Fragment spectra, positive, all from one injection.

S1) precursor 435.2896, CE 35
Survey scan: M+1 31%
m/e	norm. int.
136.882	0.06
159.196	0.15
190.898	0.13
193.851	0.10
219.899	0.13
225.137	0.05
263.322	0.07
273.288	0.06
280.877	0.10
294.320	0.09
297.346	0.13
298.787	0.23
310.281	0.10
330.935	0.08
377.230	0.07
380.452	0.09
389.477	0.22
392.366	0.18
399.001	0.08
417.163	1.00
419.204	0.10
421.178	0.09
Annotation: Tentative composition C29H39O3+. A better scan would help confirm this. Much of the strong signal is not assigned to this ion. It comes off at 103.7 min.

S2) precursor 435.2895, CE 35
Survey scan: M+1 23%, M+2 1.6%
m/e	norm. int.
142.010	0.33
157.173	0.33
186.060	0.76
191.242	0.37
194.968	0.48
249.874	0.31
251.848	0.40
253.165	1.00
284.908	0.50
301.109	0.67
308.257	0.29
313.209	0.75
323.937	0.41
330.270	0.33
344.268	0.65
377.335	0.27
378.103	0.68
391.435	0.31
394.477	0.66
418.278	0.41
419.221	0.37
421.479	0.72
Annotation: Tentative composition C29H39O3+. A better scan would help confirm this. Much of the strong signal is not assigned to this ion. It comes off at 103.9 min.

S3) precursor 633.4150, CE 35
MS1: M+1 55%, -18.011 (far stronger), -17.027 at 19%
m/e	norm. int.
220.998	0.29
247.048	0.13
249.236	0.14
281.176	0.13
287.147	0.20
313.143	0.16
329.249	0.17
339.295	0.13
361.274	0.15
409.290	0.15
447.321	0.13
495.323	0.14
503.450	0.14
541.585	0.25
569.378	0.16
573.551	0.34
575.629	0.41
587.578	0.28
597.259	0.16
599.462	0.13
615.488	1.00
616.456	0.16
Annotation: Tentative composition C40H57O6+. Much of the strong signal is not assigned to this ion. It comes off at 104.0 min.

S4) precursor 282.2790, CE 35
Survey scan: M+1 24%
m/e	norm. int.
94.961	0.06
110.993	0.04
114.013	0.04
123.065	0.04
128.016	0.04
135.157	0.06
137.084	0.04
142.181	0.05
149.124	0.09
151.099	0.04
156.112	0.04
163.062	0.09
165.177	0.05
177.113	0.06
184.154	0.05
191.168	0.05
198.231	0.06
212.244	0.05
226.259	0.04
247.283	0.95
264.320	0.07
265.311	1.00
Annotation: Tentative composition C18H36NO+. A better scan would help confirm this. Much of the strong signal is not assigned to this ion. It comes off at 104.8 min.

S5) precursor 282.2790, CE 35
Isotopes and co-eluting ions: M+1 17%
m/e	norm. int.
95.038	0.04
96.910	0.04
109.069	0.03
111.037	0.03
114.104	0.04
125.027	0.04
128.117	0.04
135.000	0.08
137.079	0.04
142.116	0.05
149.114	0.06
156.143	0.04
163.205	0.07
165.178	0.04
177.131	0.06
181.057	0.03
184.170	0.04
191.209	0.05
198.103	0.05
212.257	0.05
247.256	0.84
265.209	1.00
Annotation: Tentative composition C18H36NO+. Much of the strong signal is not assigned to this ion. It comes off at 104.8 min.

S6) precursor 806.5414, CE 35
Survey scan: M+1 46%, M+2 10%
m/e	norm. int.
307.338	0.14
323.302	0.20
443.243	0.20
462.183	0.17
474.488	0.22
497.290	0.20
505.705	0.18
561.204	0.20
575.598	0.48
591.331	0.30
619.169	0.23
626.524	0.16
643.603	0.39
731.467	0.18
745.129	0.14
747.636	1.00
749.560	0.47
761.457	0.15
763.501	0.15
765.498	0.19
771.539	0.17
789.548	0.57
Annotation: Tentative composition C45H76NO11+. Much of the strong signal is not assigned to this ion. It comes off at 104.8 min.

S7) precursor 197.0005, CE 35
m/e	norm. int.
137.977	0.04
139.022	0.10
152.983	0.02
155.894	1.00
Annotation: Likely inorganic or metal-containing ion. It comes off at 105.2 min.

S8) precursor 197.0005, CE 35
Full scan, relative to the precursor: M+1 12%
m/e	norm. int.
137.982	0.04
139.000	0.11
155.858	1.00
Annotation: Likely inorganic or metal-containing ion. It comes off at 105.3 min.

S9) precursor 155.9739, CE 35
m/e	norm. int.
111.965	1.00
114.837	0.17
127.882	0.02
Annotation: Likely inorganic or metal-containing ion. It comes off at 105.3 min.

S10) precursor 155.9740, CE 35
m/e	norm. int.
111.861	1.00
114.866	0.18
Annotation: Likely inorganic or metal-containing ion. It comes off at 105.4 min.

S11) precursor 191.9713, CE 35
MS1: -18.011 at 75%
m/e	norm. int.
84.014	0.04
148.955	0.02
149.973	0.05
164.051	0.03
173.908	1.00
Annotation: Likely inorganic or metal-containing ion. It comes off at 105.4 min.

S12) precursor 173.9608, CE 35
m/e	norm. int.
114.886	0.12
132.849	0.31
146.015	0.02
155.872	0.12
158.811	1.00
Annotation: Likely inorganic or metal-containing ion. The spectrum may be mixed. It comes off at 105.4 min.

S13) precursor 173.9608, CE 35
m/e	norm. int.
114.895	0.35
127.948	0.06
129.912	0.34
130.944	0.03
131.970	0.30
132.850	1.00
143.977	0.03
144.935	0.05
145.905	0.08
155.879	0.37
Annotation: Likely inorganic or metal-containing ion. It comes off at 105.5 min.

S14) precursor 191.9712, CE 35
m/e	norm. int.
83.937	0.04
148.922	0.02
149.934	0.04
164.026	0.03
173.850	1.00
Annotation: Likely inorganic or metal-containing ion. The spectrum may be mixed. It comes off at 105.5 min.

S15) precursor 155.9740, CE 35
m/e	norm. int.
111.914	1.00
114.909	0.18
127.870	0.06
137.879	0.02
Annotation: Likely inorganic or metal-containing ion. It comes off at 105.7 min.

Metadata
Listed for the study as a whole: Petroselinum crispum, blank sample
Instrument: LTQ-FT (Thermo Fisher Scientific)
This injection: treatment: greenhouse grown, 34S labeled; organism: Petroselinum crispum; cultivar: Paramount; tissue: shoot
Data set: LC-MS analysis of parsley
Repository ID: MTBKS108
